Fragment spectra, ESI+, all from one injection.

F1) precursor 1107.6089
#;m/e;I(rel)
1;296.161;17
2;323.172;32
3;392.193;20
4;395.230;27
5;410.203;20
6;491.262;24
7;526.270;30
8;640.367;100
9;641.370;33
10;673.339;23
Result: No confident match or formula. RT = 285 s

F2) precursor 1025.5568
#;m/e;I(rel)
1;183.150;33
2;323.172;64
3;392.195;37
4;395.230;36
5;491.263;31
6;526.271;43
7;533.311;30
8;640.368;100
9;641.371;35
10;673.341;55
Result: Unassigned. RT = 272 s

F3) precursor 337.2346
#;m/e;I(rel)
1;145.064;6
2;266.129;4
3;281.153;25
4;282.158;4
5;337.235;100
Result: Tentative composition C18H34NaO4+. This ion alone may not settle the call. RT = 363 s

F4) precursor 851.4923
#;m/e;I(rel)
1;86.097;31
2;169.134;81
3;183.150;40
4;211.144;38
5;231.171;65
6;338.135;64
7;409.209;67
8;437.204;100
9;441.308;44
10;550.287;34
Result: Low-mass fragments fit 169.134 C9H17N2O+, 86.097 C5H12N+. Often a marker: 86.097 (leucine or isoleucine immonium); isomers are possible. RT = 283 s

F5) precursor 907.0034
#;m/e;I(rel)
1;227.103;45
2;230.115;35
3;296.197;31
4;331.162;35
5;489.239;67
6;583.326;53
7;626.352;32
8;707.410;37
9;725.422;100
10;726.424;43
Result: No confident match or formula. RT = 271 s

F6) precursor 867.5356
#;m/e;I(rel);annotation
1;169.134;4;C9H17N2O+
2;197.129;11;C10H17N2O2+
3;296.198;24;C15H26N3O3+
4;376.224;7;
5;395.267;12;
6;473.277;100;
7;474.281;29;
8;492.319;6;C25H42N5O5+
9;572.346;5;
10;867.537;27;C45H71N8O9+ precursor
Result: C45H71N8O9+; most likely C45H70N8O9 as [M+H]+. No structure assigned. Confidence 0.81. RT = 265 s

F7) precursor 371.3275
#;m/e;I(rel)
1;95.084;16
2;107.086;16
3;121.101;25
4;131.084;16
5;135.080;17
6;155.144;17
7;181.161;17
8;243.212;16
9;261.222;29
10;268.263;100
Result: Low-mass fragments fit 121.101 C9H13+, 107.086 C8H11+. Ranked ion formulas (unconfirmed): C21H43N2O3+ (38% of fragment height). RT = 357 s

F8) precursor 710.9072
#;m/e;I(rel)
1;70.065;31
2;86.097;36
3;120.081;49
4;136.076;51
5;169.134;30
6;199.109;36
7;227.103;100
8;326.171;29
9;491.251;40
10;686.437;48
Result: Low-mass fragments fit 169.134 C9H17N2O+, 120.081 C8H10N+, 86.097 C5H12N+, 70.065 C4H8N+. Often a marker: 120.081 (phenylalanine immonium), 86.097 (leucine or isoleucine immonium), 70.065 (proline immonium); isomers are possible. RT = 269 s

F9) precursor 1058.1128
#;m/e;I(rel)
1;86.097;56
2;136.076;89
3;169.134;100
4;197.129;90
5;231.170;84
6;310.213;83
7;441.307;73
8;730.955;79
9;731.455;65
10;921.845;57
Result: Low-mass fragments fit 169.134 C9H17N2O+, 136.076 C8H10NO+, 86.097 C5H12N+. Often a marker: 136.076 (tyrosine immonium), 86.097 (leucine or isoleucine immonium); isomers are possible. RT = 280 s

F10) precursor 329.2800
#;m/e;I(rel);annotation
1;84.081;100;C5H10N+
2;85.086;5;
3;95.087;5;
4;129.103;8;C6H13N2O+
5;130.087;62;C6H12NO2+ loss of C12H25NO
6;147.113;14;C6H15N2O2+ loss of C12H22O
7;149.059;5;
8;188.014;6;
9;266.253;5;
10;329.280;10;C18H37N2O3+ precursor
Result: Tentatively Lauroyl Lysine, CCCCCCCCCCCC(=O)NCCCCC(N)C(=O)O or a related isomer (C18H36N2O3, [M+H]+). Class: Carboxylic acids and derivatives. Confidence 0.63. RT = 316 s.
Ranked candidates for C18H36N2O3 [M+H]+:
- 63% Lauroyl Lysine, CCCCCCCCCCCC(=O)NCCCCC(N)C(=O)O
- 10% Lys-C12:0, CCCCCCCCCCCC(=O)NC(CCCCN)C(=O)O
- 27% other

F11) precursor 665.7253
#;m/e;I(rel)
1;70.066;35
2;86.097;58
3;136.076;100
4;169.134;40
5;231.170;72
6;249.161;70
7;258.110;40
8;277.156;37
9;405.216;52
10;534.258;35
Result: Low-mass fragments fit 169.134 C9H17N2O+, 136.076 C8H10NO+, 86.097 C5H12N+. Often a marker: 136.076 (tyrosine immonium), 86.097 (leucine or isoleucine immonium); isomers are possible. RT = 269 s

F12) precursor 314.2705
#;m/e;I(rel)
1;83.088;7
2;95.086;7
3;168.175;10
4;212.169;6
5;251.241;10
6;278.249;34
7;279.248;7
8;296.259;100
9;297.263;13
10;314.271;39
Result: Mass differences fit H2O to 296.259, 2 H2O to 278.249. Ranked ion formulas (unconfirmed): C18H36NO3+ (43% of fragment height). If right, neutral C18H35NO3, [M+H]+. Assuming C18H36NO3+: assigned ions: 296.259 C18H34NO2+, 278.249 C18H32NO+, 168.175 C11H22N+, 95.086 C7H11+. RT = 293 s

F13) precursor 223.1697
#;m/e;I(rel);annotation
1;79.054;39;C6H7+ loss of C8H16O2
2;91.055;72;C7H7+ loss of C7H16O2
3;93.070;100;C7H9+ loss of C7H14O2
4;105.045;32;
5;105.070;14;C8H9+ loss of C6H14O2
6;107.085;62;C8H11+ loss of C6H12O2
7;121.101;27;C9H13+ loss of C5H10O2
8;131.085;19;
9;135.080;24;C9H11O+ loss of C5H12O
10;163.147;21;C12H19+ loss of C2H4O2
Result: C14H23O2+; most likely C14H22O2 as [M+H]+. No structure assigned. Confidence 0.85. RT = 338 s

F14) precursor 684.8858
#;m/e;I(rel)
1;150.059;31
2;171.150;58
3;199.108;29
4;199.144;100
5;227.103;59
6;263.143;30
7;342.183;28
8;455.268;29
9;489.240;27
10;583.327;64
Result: Low-mass fragments fit 171.150 C9H19N2O+. RT = 270 s

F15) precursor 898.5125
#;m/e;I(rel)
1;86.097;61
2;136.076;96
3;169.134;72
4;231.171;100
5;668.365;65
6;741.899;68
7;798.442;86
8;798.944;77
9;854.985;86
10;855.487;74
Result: Low-mass fragments fit 169.134 C9H17N2O+, 136.076 C8H10NO+, 86.097 C5H12N+. Often a marker: 136.076 (tyrosine immonium), 86.097 (leucine or isoleucine immonium); isomers are possible. RT = 277 s

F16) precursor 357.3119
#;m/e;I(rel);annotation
1;84.081;100;C5H10N+
2;96.081;6;C6H10N+
3;129.104;6;
4;130.087;55;C6H12NO2+
5;142.086;14;C7H12NO2+
6;147.114;32;
7;212.163;10;
8;294.280;9;C19H36NO+ loss of CH5NO2
9;314.235;8;
10;357.311;14;C20H41N2O3+ precursor
Result: C20H41N2O3+; most likely C20H40N2O3 as [M+H]+. No structure assigned. Class: Carboxylic acids and derivatives. Confidence 0.96. RT = 352 s.
Ranked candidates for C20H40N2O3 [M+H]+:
- 13% N6-myristoyl lysine, CCCCCCCCCCCCCC(=O)NCCCCC(N)C(=O)O
- 13% Lys-C14:0, CCCCCCCCCCCCCC(=O)NC(CCCCN)C(=O)O
- 74% other

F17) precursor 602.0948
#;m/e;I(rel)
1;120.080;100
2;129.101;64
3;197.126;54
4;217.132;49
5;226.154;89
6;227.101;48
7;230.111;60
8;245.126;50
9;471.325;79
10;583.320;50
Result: No annotation. RT = 253 s

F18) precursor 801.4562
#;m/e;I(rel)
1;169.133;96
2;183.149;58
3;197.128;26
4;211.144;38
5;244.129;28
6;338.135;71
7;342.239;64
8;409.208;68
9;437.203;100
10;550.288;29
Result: Low-mass fragments fit 169.133 C9H17N2O+. RT = 276 s

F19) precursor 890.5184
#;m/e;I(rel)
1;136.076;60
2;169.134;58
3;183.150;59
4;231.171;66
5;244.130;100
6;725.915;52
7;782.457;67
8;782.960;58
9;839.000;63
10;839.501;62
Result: Low-mass fragments fit 169.134 C9H17N2O+, 136.076 C8H10NO+. Often a marker: 136.076 (tyrosine immonium); isomers are possible. RT = 273 s

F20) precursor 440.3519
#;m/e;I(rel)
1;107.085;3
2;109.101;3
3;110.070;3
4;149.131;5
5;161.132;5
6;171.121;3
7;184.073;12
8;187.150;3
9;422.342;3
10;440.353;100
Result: Mass differences fit H2O to 422.342. Low-mass fragments fit 161.132 C12H17+, 109.101 C8H13+. RT = 326 s

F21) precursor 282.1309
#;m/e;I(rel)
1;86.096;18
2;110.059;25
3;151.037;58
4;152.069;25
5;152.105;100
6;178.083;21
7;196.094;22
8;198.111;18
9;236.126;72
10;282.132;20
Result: Mass differences fit CH2O2 to 236.126. Low-mass fragments fit 86.096 C5H12N+. Often a marker: 86.096 (leucine or isoleucine immonium); isomers are possible. RT = 265 s

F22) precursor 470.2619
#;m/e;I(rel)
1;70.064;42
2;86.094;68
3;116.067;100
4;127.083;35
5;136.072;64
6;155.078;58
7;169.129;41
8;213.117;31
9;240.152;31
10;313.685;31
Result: Tentative composition C21H36N5O7+. This ion alone may not settle the call. RT = 209 s

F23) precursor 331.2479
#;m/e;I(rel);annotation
1;93.070;38;C7H9+
2;95.085;37;C7H11+
3;107.085;38;C8H11+
4;119.085;57;C9H11+
5;123.080;100;C8H11O+
6;135.116;39;C10H15+ loss of C8H20O5
7;137.096;36;C9H13O+ loss of C9H22O4
8;147.081;37;C10H11O+ loss of C8H24O4
9;165.091;50;C10H13O2+ loss of C8H22O3
10;277.216;41;C18H29O2+ loss of 3 H2O
Result: C18H35O5+; most likely C18H34O5 as [M+H]+. No structure assigned. Confidence 0.83. RT = 327 s

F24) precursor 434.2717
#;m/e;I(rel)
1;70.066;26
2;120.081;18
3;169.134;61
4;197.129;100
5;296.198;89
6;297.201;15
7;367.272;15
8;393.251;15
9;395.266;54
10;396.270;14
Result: Low-mass fragments fit 169.134 C9H17N2O+, 120.081 C8H10N+. Often a marker: 120.081 (phenylalanine immonium); isomers are possible. RT = 266 s

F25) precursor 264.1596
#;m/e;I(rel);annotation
1;103.054;5;C8H7+ loss of C7H15NO3
2;107.049;4;
3;120.081;100;C8H10N+ loss of C7H12O3
4;121.085;13;
5;131.050;6;C9H7O+ loss of C6H15NO2
6;166.088;13;
Result: Tentatively 2-(4-methylpentanoylamino)-3-phenylpropanoic acid, CC(C)CCC(=O)NC(Cc1ccccc1)C(=O)O or a related isomer (C15H21NO3, [M+H]+). Class: Carboxylic acids and derivatives. Confidence 0.53. RT = 298 s

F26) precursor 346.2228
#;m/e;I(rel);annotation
1;128.071;64;C6H10NO2+
2;142.087;67;C7H12NO2+
3;170.082;17;C8H12NO3+ loss of C9H20O3
4;184.135;22;
5;188.092;14;C8H14NO4+ loss of C9H18O2
6;198.150;100;C11H20NO2+ loss of C6H12O4
7;199.152;13;
8;230.139;27;C11H20NO4+ loss of C6H12O2
9;244.154;45;C12H22NO4+ loss of C5H10O2
10;300.219;53;
Result: C17H32NO6+; most likely C17H31NO6 as [M+H]+. No structure assigned. Class: Carboxylic acids and derivatives. Confidence 0.81. RT = 330 s

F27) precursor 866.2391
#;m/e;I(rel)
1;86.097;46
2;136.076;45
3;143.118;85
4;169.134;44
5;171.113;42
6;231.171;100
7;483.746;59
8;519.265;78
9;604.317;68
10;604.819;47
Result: Low-mass fragments fit 171.113 C8H15N2O2+, 169.134 C9H17N2O+, 143.118 C7H15N2O+, 136.076 C8H10NO+, 86.097 C5H12N+. Often a marker: 136.076 (tyrosine immonium), 86.097 (leucine or isoleucine immonium); isomers are possible. RT = 285 s

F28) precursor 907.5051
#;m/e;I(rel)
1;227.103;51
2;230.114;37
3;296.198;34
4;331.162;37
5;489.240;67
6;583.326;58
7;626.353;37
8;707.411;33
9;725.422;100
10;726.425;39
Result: Unassigned. RT = 272 s

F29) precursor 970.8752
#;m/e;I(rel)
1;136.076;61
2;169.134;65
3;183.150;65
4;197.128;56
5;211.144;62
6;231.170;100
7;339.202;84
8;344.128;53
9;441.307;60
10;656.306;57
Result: Low-mass fragments fit 169.134 C9H17N2O+, 136.076 C8H10NO+. Often a marker: 136.076 (tyrosine immonium); isomers are possible. RT = 308 s

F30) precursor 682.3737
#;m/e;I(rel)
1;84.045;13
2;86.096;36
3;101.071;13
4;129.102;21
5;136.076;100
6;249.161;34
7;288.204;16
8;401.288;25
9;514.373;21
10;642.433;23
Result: Low-mass fragments fit 136.076 C8H10NO+, 101.071 C4H9N2O+, 86.096 C5H12N+. Often a marker: 136.076 (tyrosine immonium), 86.096 (leucine or isoleucine immonium); isomers are possible. RT = 269 s

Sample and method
Source given for the study: food metagenome
MS platform: maXis
Preparation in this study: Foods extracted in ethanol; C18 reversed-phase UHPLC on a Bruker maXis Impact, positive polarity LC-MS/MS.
Sample metadata: material: food; method: C18 RP-UHPLC, positive mode, maXis Impact; extract: ethanol; dose: 1x dilution
Study: FOOD Project - Plate 1
Tags: Global FoodOmics, plate_1, simple and complex
Repository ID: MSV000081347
